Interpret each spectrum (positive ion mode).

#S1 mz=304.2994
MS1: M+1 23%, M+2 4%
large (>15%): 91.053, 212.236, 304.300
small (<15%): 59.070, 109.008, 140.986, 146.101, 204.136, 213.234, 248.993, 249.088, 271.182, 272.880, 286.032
[M]+ of C21H38N; a weak lead is Benzododecinium, CCCCCCCCCCCC[N+](C)(C)Cc1ccccc1 or something close to it. Likely class: Benzene and substituted derivatives. This scan alone may not settle the call. (p = 0.54). It comes off at 2.9 min. CE 15.
Candidates, with the chance of each: 0.54 Benzododecinium, CCCCCCCCCCCC[N+](C)(C)Cc1ccccc1 as [M]+; 0.06 N-benzyltetradecan-1-amine, CCCCCCCCCCCCCCNCc1ccccc1 as [M+H]+; 0.40 not listed

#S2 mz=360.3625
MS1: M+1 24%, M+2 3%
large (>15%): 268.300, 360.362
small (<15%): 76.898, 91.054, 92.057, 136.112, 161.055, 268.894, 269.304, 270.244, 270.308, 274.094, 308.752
Likely Cetalkonium, CCCCCCCCCCCCCCCC[N+](C)(C)Cc1ccccc1 or a close isomer (C25H46N, [M]+). This scan alone may not settle the call. (p = 0.77). It comes off at 2.9 min. CE 15.
Candidates for C25H46N [M]+, with the chance of each: 0.77 Cetalkonium, CCCCCCCCCCCCCCCC[N+](C)(C)Cc1ccccc1; 0.23 not listed

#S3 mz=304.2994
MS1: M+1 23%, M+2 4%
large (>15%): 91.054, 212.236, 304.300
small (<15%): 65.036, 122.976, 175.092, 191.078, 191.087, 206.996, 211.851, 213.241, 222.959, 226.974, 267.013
[M]+ of C21H38N; a weak lead is Benzododecinium, CCCCCCCCCCCC[N+](C)(C)Cc1ccccc1 or something close to it. Likely class: Benzene and substituted derivatives. This scan alone may not settle the call. (p = 0.54). It comes off at 2.9 min. CE 15.
Candidates, with the chance of each: 0.54 Benzododecinium, CCCCCCCCCCCC[N+](C)(C)Cc1ccccc1 as [M]+; 0.06 N-benzyltetradecan-1-amine, CCCCCCCCCCCCCCNCc1ccccc1 as [M+H]+; 0.40 not listed

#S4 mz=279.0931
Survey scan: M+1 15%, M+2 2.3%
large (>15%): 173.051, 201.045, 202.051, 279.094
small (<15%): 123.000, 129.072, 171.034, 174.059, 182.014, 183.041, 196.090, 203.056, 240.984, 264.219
Neutral losses: C6H6 to 201.045. Tentatively Triphenylphosphine oxide, O=P(c1ccccc1)(c1ccccc1)c1ccccc1 (C18H15OP, [M+H]+). Likely class: Benzene and substituted derivatives. (p = 0.70). It comes off at 2.9 min. CE 15.
Candidates for C18H15OP [M+H]+, with the chance of each: 0.70 Triphenylphosphine oxide, O=P(c1ccccc1)(c1ccccc1)c1ccccc1; 0.30 not listed

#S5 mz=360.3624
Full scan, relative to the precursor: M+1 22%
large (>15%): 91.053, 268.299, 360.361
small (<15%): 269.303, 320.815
Likely Cetalkonium, CCCCCCCCCCCCCCCC[N+](C)(C)Cc1ccccc1 or a close isomer (C25H46N, [M]+). This scan alone may not settle the call. (p = 0.77). It comes off at 2.9 min. CE 15.
Candidates for C25H46N [M]+, with the chance of each: 0.77 Cetalkonium, CCCCCCCCCCCCCCCC[N+](C)(C)Cc1ccccc1; 0.23 not listed

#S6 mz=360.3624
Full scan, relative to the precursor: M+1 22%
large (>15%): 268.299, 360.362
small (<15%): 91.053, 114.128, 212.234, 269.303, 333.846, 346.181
Likely Cetalkonium, CCCCCCCCCCCCCCCC[N+](C)(C)Cc1ccccc1 or a close isomer (C25H46N, [M]+). (p = 0.83). It comes off at 2.9 min. CE 15.
Candidates for C25H46N [M]+, with the chance of each: 0.41 Cetalkonium, CCCCCCCCCCCCCCCC[N+](C)(C)Cc1ccccc1; 0.59 not listed

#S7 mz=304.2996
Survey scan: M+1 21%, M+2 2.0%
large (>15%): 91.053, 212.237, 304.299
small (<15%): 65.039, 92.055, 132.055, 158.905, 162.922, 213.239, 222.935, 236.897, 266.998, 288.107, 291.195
[M]+ of C21H38N; a weak lead is Benzododecinium, CCCCCCCCCCCC[N+](C)(C)Cc1ccccc1 or something close to it. Likely class: Benzene and substituted derivatives. This scan alone may not settle the call. (p = 0.54). It comes off at 2.9 min. CE 15.
Candidates, with the chance of each: 0.54 Benzododecinium, CCCCCCCCCCCC[N+](C)(C)Cc1ccccc1 as [M]+; 0.06 N-benzyltetradecan-1-amine, CCCCCCCCCCCCCCNCc1ccccc1 as [M+H]+; 0.40 not listed

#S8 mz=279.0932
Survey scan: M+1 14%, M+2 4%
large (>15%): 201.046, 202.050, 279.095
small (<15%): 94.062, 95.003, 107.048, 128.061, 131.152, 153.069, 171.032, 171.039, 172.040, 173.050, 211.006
Neutral losses: C6H6 to 201.046. Tentatively Triphenylphosphine oxide, O=P(c1ccccc1)(c1ccccc1)c1ccccc1 (C18H15OP, [M+H]+). Likely class: Benzene and substituted derivatives. This scan alone may not settle the call. (p = 0.70). It comes off at 2.9 min. CE 15.
Candidates for C18H15OP [M+H]+, with the chance of each: 0.70 Triphenylphosphine oxide, O=P(c1ccccc1)(c1ccccc1)c1ccccc1; 0.30 not listed

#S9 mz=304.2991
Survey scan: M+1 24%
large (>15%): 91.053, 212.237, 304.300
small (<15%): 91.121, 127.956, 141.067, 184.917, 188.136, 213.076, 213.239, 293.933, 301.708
[M]+ of C21H38N; a weak lead is Benzododecinium, CCCCCCCCCCCC[N+](C)(C)Cc1ccccc1 or something close to it. Likely class: Benzene and substituted derivatives. This scan alone may not settle the call. (p = 0.54). It comes off at 2.9 min. CE 15.
Candidates, with the chance of each: 0.54 Benzododecinium, CCCCCCCCCCCC[N+](C)(C)Cc1ccccc1 as [M]+; 0.06 N-benzyltetradecan-1-amine, CCCCCCCCCCCCCCNCc1ccccc1 as [M+H]+; 0.40 not listed

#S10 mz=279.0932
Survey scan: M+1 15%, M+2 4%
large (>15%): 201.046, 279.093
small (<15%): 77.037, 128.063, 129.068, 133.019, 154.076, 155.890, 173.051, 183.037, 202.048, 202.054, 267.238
Neutral losses: C6H6 to 201.046. [M+H]+ of C18H15OP; a weak lead is Triphenylphosphine oxide, O=P(c1ccccc1)(c1ccccc1)c1ccccc1 or something close to it. Likely class: Benzene and substituted derivatives. (p = 0.53). It comes off at 2.9 min. CE 15.
Candidates for C18H15OP [M+H]+, with the chance of each: 0.35 Triphenylphosphine oxide, O=P(c1ccccc1)(c1ccccc1)c1ccccc1; 0.65 not listed

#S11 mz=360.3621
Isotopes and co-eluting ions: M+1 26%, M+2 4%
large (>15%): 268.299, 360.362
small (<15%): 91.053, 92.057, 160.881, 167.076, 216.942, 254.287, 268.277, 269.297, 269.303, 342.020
Likely Cetalkonium, CCCCCCCCCCCCCCCC[N+](C)(C)Cc1ccccc1 or a close isomer (C25H46N, [M]+). This scan alone may not settle the call. (p = 0.77). It comes off at 2.9 min. CE 15.
Candidates for C25H46N [M]+, with the chance of each: 0.77 Cetalkonium, CCCCCCCCCCCCCCCC[N+](C)(C)Cc1ccccc1; 0.23 not listed

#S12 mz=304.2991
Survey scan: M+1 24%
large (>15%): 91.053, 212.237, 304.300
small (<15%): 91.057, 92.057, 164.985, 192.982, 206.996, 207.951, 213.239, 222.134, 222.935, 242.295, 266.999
[M]+ of C21H38N; a weak lead is Benzododecinium, CCCCCCCCCCCC[N+](C)(C)Cc1ccccc1 or something close to it. Likely class: Benzene and substituted derivatives. This scan alone may not settle the call. (p = 0.54). It comes off at 2.9 min. CE 15.
Candidates, with the chance of each: 0.54 Benzododecinium, CCCCCCCCCCCC[N+](C)(C)Cc1ccccc1 as [M]+; 0.06 N-benzyltetradecan-1-amine, CCCCCCCCCCCCCCNCc1ccccc1 as [M+H]+; 0.40 not listed

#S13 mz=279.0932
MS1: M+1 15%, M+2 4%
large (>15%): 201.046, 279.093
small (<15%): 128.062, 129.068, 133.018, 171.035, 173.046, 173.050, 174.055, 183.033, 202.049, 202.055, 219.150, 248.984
Neutral losses: C6H6 to 201.046. Tentatively Triphenylphosphine oxide, O=P(c1ccccc1)(c1ccccc1)c1ccccc1 (C18H15OP, [M+H]+). Likely class: Benzene and substituted derivatives. (p = 0.69). It comes off at 2.9 min. CE 15.
Candidates for C18H15OP [M+H]+, with the chance of each: 0.69 Triphenylphosphine oxide, O=P(c1ccccc1)(c1ccccc1)c1ccccc1; 0.31 not listed

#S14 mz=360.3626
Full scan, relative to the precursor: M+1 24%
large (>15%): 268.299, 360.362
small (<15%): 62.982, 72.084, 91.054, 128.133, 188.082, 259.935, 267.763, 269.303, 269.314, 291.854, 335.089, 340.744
Likely Cetalkonium, CCCCCCCCCCCCCCCC[N+](C)(C)Cc1ccccc1 or a close isomer (C25H46N, [M]+). This scan alone may not settle the call. (p = 0.77). It comes off at 3.0 min. CE 15.
Candidates for C25H46N [M]+, with the chance of each: 0.77 Cetalkonium, CCCCCCCCCCCCCCCC[N+](C)(C)Cc1ccccc1; 0.23 not listed

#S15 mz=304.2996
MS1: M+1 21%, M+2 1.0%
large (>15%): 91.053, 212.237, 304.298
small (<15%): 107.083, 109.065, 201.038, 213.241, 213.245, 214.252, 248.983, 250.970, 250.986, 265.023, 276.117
[M]+ of C21H38N; a weak lead is Benzododecinium, CCCCCCCCCCCC[N+](C)(C)Cc1ccccc1 or something close to it. Likely class: Benzene and substituted derivatives. This scan alone may not settle the call. (p = 0.54). It comes off at 3.0 min. CE 15.
Candidates, with the chance of each: 0.54 Benzododecinium, CCCCCCCCCCCC[N+](C)(C)Cc1ccccc1 as [M]+; 0.06 N-benzyltetradecan-1-amine, CCCCCCCCCCCCCCNCc1ccccc1 as [M+H]+; 0.40 not listed

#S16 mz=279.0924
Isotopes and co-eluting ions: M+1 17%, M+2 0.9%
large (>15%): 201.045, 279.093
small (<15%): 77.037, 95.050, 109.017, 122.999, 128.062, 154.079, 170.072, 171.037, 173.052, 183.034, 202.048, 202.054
Neutral losses: C6H6 to 201.045. Tentatively Triphenylphosphine oxide, O=P(c1ccccc1)(c1ccccc1)c1ccccc1 (C18H15OP, [M+H]+). (p = 0.70). It comes off at 3.0 min. CE 15.
Candidates for C18H15OP [M+H]+, with the chance of each: 0.70 Triphenylphosphine oxide, O=P(c1ccccc1)(c1ccccc1)c1ccccc1; 0.30 not listed

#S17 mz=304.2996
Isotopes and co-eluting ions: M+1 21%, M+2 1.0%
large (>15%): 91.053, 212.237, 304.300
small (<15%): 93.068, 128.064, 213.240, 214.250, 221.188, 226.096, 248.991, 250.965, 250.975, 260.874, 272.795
[M]+ of C21H38N; a weak lead is Benzododecinium, CCCCCCCCCCCC[N+](C)(C)Cc1ccccc1 or something close to it. Likely class: Benzene and substituted derivatives. This scan alone may not settle the call. (p = 0.54). It comes off at 3.0 min. CE 15.
Candidates, with the chance of each: 0.54 Benzododecinium, CCCCCCCCCCCC[N+](C)(C)Cc1ccccc1 as [M]+; 0.06 N-benzyltetradecan-1-amine, CCCCCCCCCCCCCCNCc1ccccc1 as [M+H]+; 0.40 not listed

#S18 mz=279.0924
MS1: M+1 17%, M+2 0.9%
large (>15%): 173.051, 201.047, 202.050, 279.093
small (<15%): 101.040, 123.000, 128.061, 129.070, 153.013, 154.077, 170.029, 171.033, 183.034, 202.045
Neutral losses: C6H6 to 201.047. Tentatively Triphenylphosphine oxide, O=P(c1ccccc1)(c1ccccc1)c1ccccc1 (C18H15OP, [M+H]+). Likely class: Benzene and substituted derivatives. (p = 0.69). It comes off at 3.0 min. CE 15.
Candidates for C18H15OP [M+H]+, with the chance of each: 0.69 Triphenylphosphine oxide, O=P(c1ccccc1)(c1ccccc1)c1ccccc1; 0.31 not listed

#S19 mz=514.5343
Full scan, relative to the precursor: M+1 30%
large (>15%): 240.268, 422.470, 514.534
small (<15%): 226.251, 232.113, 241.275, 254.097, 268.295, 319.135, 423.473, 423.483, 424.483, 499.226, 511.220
Tentative composition C36H68N+. (p = 0.59). It comes off at 3.0 min. CE 15.
Candidates for C36H68N [M]+, with the chance of each: 0.33 benzyl-methyl-di(tetradecyl)azanium, CCCCCCCCCCCCCC[N+](C)(CCCCCCCCCCCCCC)Cc1ccccc1; 0.67 not listed

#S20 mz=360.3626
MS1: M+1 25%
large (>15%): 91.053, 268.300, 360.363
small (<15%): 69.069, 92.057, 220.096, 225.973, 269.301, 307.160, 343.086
Likely Cetalkonium, CCCCCCCCCCCCCCCC[N+](C)(C)Cc1ccccc1 or a close isomer (C25H46N, [M]+). This scan alone may not settle the call. (p = 0.77). It comes off at 3.0 min. CE 15.
Candidates for C25H46N [M]+, with the chance of each: 0.77 Cetalkonium, CCCCCCCCCCCCCCCC[N+](C)(C)Cc1ccccc1; 0.23 not listed

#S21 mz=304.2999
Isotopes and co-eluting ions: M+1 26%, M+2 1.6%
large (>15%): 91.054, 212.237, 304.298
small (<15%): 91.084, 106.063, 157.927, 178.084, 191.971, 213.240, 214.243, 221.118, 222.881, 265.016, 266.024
[M]+ of C21H38N; a weak lead is Benzododecinium, CCCCCCCCCCCC[N+](C)(C)Cc1ccccc1 or something close to it. Likely class: Benzene and substituted derivatives. This scan alone may not settle the call. (p = 0.54). It comes off at 3.0 min. CE 15.
Candidates, with the chance of each: 0.54 Benzododecinium, CCCCCCCCCCCC[N+](C)(C)Cc1ccccc1 as [M]+; 0.06 N-benzyltetradecan-1-amine, CCCCCCCCCCCCCCNCc1ccccc1 as [M+H]+; 0.40 not listed

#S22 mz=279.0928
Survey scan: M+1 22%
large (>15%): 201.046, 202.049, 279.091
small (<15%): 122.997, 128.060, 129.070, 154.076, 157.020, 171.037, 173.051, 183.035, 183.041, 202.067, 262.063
Neutral losses: C6H6 to 201.046. Tentatively Triphenylphosphine oxide, O=P(c1ccccc1)(c1ccccc1)c1ccccc1 (C18H15OP, [M+H]+). Likely class: Benzene and substituted derivatives. (p = 0.70). It comes off at 3.0 min. CE 15.
Candidates for C18H15OP [M+H]+, with the chance of each: 0.70 Triphenylphosphine oxide, O=P(c1ccccc1)(c1ccccc1)c1ccccc1; 0.30 not listed

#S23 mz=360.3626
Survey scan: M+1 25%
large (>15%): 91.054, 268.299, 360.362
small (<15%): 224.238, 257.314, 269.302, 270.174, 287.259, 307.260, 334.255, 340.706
Likely Cetalkonium, CCCCCCCCCCCCCCCC[N+](C)(C)Cc1ccccc1 or a close isomer (C25H46N, [M]+). This scan alone may not settle the call. (p = 0.77). It comes off at 3.0 min. CE 15.
Candidates for C25H46N [M]+, with the chance of each: 0.77 Cetalkonium, CCCCCCCCCCCCCCCC[N+](C)(C)Cc1ccccc1; 0.23 not listed

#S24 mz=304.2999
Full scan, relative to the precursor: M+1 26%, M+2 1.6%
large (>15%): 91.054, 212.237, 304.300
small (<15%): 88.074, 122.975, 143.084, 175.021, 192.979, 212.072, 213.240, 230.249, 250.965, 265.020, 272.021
[M]+ of C21H38N; a weak lead is Benzododecinium, CCCCCCCCCCCC[N+](C)(C)Cc1ccccc1 or something close to it. Likely class: Benzene and substituted derivatives. This scan alone may not settle the call. (p = 0.54). It comes off at 3.0 min. CE 15.
Candidates, with the chance of each: 0.54 Benzododecinium, CCCCCCCCCCCC[N+](C)(C)Cc1ccccc1 as [M]+; 0.06 N-benzyltetradecan-1-amine, CCCCCCCCCCCCCCNCc1ccccc1 as [M+H]+; 0.40 not listed

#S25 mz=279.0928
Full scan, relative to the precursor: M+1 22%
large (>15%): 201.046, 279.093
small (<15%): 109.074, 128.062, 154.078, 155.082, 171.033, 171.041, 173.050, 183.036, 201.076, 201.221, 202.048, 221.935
Neutral losses: C6H6 to 201.046. Likely Triphenylphosphine oxide, O=P(c1ccccc1)(c1ccccc1)c1ccccc1 (C18H15OP, [M+H]+). Likely class: Benzene and substituted derivatives. (p = 0.71). It comes off at 3.0 min. CE 15.
Candidates for C18H15OP [M+H]+, with the chance of each: 0.71 Triphenylphosphine oxide, O=P(c1ccccc1)(c1ccccc1)c1ccccc1; 0.29 not listed

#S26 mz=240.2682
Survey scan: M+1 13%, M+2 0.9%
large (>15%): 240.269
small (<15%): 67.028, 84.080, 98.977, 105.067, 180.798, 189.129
Fragments with one fitting formula: 84.080 C5H10N+. It comes off at 3.0 min. CE 15.

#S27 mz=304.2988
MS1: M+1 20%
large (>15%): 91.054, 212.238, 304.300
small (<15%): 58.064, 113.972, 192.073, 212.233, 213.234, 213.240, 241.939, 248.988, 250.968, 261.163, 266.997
Likely Benzododecinium, CCCCCCCCCCCC[N+](C)(C)Cc1ccccc1 or a close isomer (C21H38N, [M]+). Likely class: Benzene and substituted derivatives. This scan alone may not settle the call. (p = 0.90). It comes off at 3.0 min. CE 15.
Candidates for C21H38N [M]+, with the chance of each: 0.90 Benzododecinium, CCCCCCCCCCCC[N+](C)(C)Cc1ccccc1; 0.10 not listed

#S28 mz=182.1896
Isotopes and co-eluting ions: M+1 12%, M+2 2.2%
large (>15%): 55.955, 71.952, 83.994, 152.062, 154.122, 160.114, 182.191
Tentative composition C12H24N+. This scan alone may not settle the call. Much of the strong signal is not assigned to this ion. It comes off at 3.0 min. CE 15.

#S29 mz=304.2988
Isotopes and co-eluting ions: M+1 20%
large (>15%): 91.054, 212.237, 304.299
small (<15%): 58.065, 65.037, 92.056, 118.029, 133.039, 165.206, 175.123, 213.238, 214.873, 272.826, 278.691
[M]+ of C21H38N; a weak lead is Benzododecinium, CCCCCCCCCCCC[N+](C)(C)Cc1ccccc1 or something close to it. The call may need more than this one scan. (p = 0.65). It comes off at 3.1 min. CE 15.
Candidates for C21H38N [M]+, with the chance of each: 0.65 Benzododecinium, CCCCCCCCCCCC[N+](C)(C)Cc1ccccc1; 0.35 not listed

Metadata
Mass spectrometer: Waters SYNAPT G2-S
